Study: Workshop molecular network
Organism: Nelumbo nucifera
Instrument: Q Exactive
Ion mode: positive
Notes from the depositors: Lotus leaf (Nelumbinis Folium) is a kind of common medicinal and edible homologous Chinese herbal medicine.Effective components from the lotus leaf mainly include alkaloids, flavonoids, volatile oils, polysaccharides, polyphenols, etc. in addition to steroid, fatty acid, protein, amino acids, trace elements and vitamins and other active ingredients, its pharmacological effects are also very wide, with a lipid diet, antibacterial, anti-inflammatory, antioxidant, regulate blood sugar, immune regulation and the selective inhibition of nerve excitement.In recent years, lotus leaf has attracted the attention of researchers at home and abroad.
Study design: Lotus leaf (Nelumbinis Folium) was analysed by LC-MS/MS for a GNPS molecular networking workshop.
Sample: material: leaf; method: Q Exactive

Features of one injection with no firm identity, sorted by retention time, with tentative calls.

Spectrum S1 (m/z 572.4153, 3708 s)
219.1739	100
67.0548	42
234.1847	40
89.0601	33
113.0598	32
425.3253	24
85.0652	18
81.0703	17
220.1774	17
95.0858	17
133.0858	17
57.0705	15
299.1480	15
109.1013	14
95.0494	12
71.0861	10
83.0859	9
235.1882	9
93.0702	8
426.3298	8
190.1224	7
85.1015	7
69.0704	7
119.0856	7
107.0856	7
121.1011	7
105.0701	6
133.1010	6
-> Ion formula probably C31H58NO8+. Another ion of the same compound would help confirm this.
Peak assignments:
- 425.3253 C25H45O5+
- 234.1847 C15H24NO+
- 219.1739 C15H23O+
- 190.1224 C12H16NO+
- 133.1010 C10H13+
- 121.1011 C9H13+
- 119.0856 C9H11+
- 113.0598 C6H9O2+
- 109.1013 C8H13+
- 107.0856 C8H11+
- 105.0701 C8H9+
- 95.0858 C7H11+
- 95.0494 C6H7O+
- 93.0702 C7H9+
- 85.1015 C6H13+
- 85.0652 C5H9O+
- 83.0859 C6H11+
- 81.0703 C6H9+
- 71.0861 C5H11+
- 69.0704 C5H9+
- 67.0548 C5H7+
- 57.0705 C4H9+

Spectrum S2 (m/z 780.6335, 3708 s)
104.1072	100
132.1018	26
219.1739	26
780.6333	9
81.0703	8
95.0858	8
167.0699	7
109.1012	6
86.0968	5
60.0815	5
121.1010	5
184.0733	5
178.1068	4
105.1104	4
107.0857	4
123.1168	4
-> Ion formula probably C46H86NO8+.
Peak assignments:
- 780.6333 precursor
- 219.1739 C15H23O+
- 178.1068 C7H16NO4+
- 167.0699 C9H11O3+
- 132.1018 C6H14NO2+
- 123.1168 C9H15+
- 121.1010 C9H13+
- 109.1012 C8H13+
- 107.0857 C8H11+
- 104.1072 C5H14NO+
- 95.0858 C7H11+
- 86.0968 C5H12N+
- 81.0703 C6H9+
- 60.0815 C3H10N+

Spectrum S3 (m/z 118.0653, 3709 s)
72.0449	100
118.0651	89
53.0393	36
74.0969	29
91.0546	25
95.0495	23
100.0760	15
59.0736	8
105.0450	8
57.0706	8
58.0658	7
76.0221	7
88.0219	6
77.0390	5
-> Composition C8H8N+; not identified further.

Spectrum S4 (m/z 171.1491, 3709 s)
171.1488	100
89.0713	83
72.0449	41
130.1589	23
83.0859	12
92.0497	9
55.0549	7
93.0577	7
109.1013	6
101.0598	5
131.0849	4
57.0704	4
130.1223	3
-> [M+H]+ of C9H18N2O; best candidate, uncertain: 3-Cyclohexyl-1,1-dimethylurea, CN(C)C(=O)NC1CCCCC1.
Peak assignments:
- 171.1488 precursor
- 130.1223 C7H16NO+ (C2H3N lost)
- 109.1013 C8H13+ (CH6N2O lost)
- 92.0497 C6H6N+ (C3H13NO lost)
- 89.0713 C3H9N2O+ (C6H10 lost)
- 83.0859 C6H11+ (C3H8N2O lost)
- 72.0449 C3H6NO+ (C6H13N lost)
- 57.0704 C4H9+
- 55.0549 C4H7+
Ranked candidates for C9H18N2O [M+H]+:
- 3-Cyclohexyl-1,1-dimethylurea, CN(C)C(=O)NC1CCCCC1, p=0.51
- none of these, p=0.49

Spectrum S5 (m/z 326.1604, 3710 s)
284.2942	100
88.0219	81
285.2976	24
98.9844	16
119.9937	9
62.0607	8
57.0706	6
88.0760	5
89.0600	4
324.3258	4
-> C17H28NOS2+; most likely C17H27NOS2 as [M+H]+. No structure assigned. Much of the strong signal is not assigned to this ion.

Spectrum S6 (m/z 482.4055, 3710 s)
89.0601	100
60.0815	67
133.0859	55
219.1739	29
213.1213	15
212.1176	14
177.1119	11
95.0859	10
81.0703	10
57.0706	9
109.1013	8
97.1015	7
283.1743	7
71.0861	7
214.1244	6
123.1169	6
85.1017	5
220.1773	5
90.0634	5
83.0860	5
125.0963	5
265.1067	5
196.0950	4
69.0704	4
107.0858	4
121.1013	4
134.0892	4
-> Composition C25H56NO7+; not identified further. A better scan would help confirm this.
Peak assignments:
- 219.1739 C15H23O+
- 125.0963 C8H13O+
- 123.1169 C9H15+
- 121.1013 C9H13+
- 109.1013 C8H13+
- 107.0858 C8H11+
- 97.1015 C7H13+
- 95.0859 C7H11+
- 85.1017 C6H13+
- 83.0860 C6H11+
- 81.0703 C6H9+
- 71.0861 C5H11+
- 69.0704 C5H9+
- 57.0706 C4H9+

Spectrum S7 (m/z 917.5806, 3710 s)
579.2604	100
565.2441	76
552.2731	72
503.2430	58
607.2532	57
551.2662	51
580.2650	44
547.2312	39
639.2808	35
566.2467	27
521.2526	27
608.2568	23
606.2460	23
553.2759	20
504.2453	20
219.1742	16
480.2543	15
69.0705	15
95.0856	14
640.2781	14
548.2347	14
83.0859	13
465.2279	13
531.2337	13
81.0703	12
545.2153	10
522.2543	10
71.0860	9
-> Small ions: 95.0856 C7H11+, 83.0859 C6H11+, 81.0703 C6H9+, 71.0860 C5H11+.

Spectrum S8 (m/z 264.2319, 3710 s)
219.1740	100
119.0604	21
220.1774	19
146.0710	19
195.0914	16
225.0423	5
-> Ion formula probably C17H30NO+.
Peak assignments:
- 219.1740 C15H23O+ (C2H7N lost)

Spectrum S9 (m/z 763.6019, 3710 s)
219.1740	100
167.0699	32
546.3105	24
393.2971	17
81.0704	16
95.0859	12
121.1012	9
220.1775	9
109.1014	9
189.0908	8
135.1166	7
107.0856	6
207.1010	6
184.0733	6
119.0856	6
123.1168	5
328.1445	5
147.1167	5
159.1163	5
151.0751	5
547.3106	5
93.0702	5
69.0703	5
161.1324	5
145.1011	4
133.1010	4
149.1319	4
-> Small ions: 147.1167 C11H15+, 135.1166 C10H15+, 123.1168 C9H15+, 121.1012 C9H13+, 119.0856 C9H11+, 109.1014 C8H13+, 107.0856 C8H11+, 95.0859 C7H11+, 81.0704 C6H9+.

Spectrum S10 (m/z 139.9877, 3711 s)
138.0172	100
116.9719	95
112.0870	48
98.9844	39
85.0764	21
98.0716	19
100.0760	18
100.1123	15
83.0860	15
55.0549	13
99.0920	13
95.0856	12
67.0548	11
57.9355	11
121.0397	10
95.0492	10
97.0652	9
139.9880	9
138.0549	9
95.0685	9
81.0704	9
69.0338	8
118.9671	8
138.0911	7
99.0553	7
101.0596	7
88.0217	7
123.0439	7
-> Not annotated.

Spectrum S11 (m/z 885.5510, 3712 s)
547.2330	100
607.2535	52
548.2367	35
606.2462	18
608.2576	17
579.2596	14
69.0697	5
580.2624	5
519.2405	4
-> [M+H]+ of C55H72N4O6; a weak lead is Pheophytin-b, C=Cc1c(C)c2cc3nc(c4c5[nH]c(cc6nc(cc1[nH]2)C(C=O)=C6CC)c(C)c5C(=O)C4C(=O)OC)C(CCC(=O)OCC=C(C)CCCC(C)CCCC(C)CCCC(C)C)C3C or something close to it.
Peak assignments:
- 606.2462 C35H34N4O6+•
- 579.2596 C34H35N4O5+
- 547.2330 C33H31N4O4+
- 519.2405 C32H31N4O3+
- 69.0697 C5H9+
Ranked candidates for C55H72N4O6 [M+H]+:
- Pheophytin-b, C=Cc1c(C)c2cc3nc(c4c5[nH]c(cc6nc(cc1[nH]2)C(C=O)=C6CC)c(C)c5C(=O)C4C(=O)OC)C(CCC(=O)OCC=C(C)CCCC(C)CCCC(C)CCCC(C)C)C3C, p=0.37
- none of these, p=0.63

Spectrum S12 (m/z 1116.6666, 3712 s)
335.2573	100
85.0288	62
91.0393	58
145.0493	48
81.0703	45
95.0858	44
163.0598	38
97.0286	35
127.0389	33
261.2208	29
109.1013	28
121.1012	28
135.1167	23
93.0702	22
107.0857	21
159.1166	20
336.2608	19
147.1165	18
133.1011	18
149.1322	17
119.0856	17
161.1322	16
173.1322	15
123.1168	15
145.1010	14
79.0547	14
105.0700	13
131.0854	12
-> Small ions: 173.1322 C13H17+, 161.1322 C12H17+, 159.1166 C12H15+, 149.1322 C11H17+, 147.1165 C11H15+, 145.1010 C11H13+, 135.1167 C10H15+, 133.1011 C10H13+, 131.0854 C10H11+, 127.0389 C6H7O3+, 123.1168 C9H15+, 121.1012 C9H13+, 119.0856 C9H11+, 109.1013 C8H13+, 107.0857 C8H11+, 105.0700 C8H9+, 97.0286 C5H5O2+, 95.0858 C7H11+, 93.0702 C7H9+, 91.0393 C3H7O3+, 85.0288 C4H5O2+, 81.0703 C6H9+, 79.0547 C6H7+.

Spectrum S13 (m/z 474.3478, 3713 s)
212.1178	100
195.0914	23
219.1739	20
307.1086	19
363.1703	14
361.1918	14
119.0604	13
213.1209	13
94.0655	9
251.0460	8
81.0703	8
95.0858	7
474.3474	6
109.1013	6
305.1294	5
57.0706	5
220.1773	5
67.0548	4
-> Candidate ion formulas, none certain: C31H44N3O+, score 0.20. Small ions: 119.0604 C7H7N2+, 109.1013 C8H13+, 95.0858 C7H11+, 94.0655 C6H8N+, 81.0703 C6H9+.

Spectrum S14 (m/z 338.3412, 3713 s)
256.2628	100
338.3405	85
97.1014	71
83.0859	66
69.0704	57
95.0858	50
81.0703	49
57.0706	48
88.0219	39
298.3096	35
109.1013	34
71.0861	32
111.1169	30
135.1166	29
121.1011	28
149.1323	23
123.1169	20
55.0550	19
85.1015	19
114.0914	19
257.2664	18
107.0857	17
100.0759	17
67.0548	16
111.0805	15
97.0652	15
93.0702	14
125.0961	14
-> C22H44NO+; most likely C22H43NO as [M+H]+. No structure assigned.
Peak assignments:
- 338.3405 precursor
- 256.2628 C16H34NO+ (C6H10 lost)
- 149.1323 C11H17+
- 135.1166 C10H15+
- 125.0961 C8H13O+
- 123.1169 C9H15+
- 121.1011 C9H13+
- 114.0914 C6H12NO+
- 111.1169 C8H15+
- 111.0805 C7H11O+
- 109.1013 C8H13+
- 107.0857 C8H11+
- 100.0759 C5H10NO+
- 97.1014 C7H13+
- 97.0652 C6H9O+
- 95.0858 C7H11+
- 93.0702 C7H9+
- 85.1015 C6H13+
- 83.0859 C6H11+
- 81.0703 C6H9+
- 71.0861 C5H11+
- 69.0704 C5H9+
- 67.0548 C5H7+
- 57.0706 C4H9+
- 55.0550 C4H7+

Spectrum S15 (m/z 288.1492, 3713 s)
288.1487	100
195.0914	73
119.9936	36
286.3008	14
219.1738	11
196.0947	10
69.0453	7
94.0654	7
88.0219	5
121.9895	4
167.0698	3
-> [M+H]+ of C19H17N3; a weak lead is Triphenylguanidine, c1ccc(N=C(Nc2ccccc2)Nc2ccccc2)cc1 or something close to it.
Peak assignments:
- 288.1487 precursor
- 195.0914 C13H11N2+ (C6H7N lost)
- 94.0654 C6H8N+
- 69.0453 C3H5N2+
Ranked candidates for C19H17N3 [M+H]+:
- Triphenylguanidine, c1ccc(N=C(Nc2ccccc2)Nc2ccccc2)cc1, p=0.47
- C.I. Basic Red 9, N=C1C=CC(=C(c2ccc(N)cc2)c2ccc(N)cc2)C=C1, p=0.03
- none of these, p=0.50

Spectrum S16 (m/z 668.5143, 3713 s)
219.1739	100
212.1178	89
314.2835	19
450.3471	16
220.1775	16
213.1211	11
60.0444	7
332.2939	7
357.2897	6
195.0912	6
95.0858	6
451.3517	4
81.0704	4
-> Small ions: 95.0858 C7H11+, 60.0444 C2H6NO+.

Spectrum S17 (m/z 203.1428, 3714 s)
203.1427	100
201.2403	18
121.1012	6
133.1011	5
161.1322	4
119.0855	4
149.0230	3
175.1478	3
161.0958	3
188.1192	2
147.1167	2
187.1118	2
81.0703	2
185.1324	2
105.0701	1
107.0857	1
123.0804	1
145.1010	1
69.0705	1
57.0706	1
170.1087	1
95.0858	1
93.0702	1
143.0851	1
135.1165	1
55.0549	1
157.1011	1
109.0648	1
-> Ion formula probably C14H19O+.
Peak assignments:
- 203.1427 precursor
- 188.1192 C13H16O+•
- 187.1118 C13H15O+ (CH4 lost)
- 185.1324 C14H17+ (H2O lost)
- 175.1478 C13H19+ (CO lost)
- 161.1322 C12H17+ (C2H2O lost)
- 161.0958 C11H13O+ (C3H6 lost)
- 157.1011 C12H13+ (C2H6O lost)
- 147.1167 C11H15+ (C3H4O lost)
- 145.1010 C11H13+ (C3H6O lost)
- 143.0851 C11H11+ (C3H8O lost)
- 135.1165 C10H15+ (C4H4O lost)
- 133.1011 C10H13+ (C4H6O lost)
- 123.0804 C8H11O+ (C6H8 lost)
- 121.1012 C9H13+ (C5H6O lost)
- 119.0855 C9H11+ (C5H8O lost)
- 109.0648 C7H9O+ (C7H10 lost)
- 107.0857 C8H11+ (C6H8O lost)
- 105.0701 C8H9+ (C6H10O lost)
- 95.0858 C7H11+
- 93.0702 C7H9+
- 81.0703 C6H9+
- 69.0705 C5H9+
- 57.0706 C4H9+
- 55.0549 C4H7+

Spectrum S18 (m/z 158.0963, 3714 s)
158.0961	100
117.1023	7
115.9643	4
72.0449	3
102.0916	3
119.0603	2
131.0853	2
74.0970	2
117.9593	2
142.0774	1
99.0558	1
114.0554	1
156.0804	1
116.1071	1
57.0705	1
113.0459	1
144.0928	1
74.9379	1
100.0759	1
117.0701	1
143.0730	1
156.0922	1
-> Ion formula probably C11H12N+. The call may need more than this one scan.

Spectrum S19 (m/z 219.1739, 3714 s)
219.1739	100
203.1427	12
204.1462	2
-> Ion formula probably C15H23O+. A better scan would help confirm this.
Peak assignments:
- 219.1739 precursor
- 203.1427 C14H19O+ (CH4 lost)
Ranked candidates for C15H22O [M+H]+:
- 2,2,3,4,5,6,7-heptamethyl-4H-1-benzofuran, CC1=C2OC(C)(C)C(C)=C2C(C)C(C)=C1C, p=0.11
- C=C(C)C1(CCC=C=O)CCC(C)=CC1C, p=0.04
- 3,4,4a,8,8-pentamethyl-6,7-dihydro-5H-naphthalen-2-one, CC1=C(C)C2(C)CCCC(C)(C)C2=CC1=O, p=0.04
- none of these, p=0.81
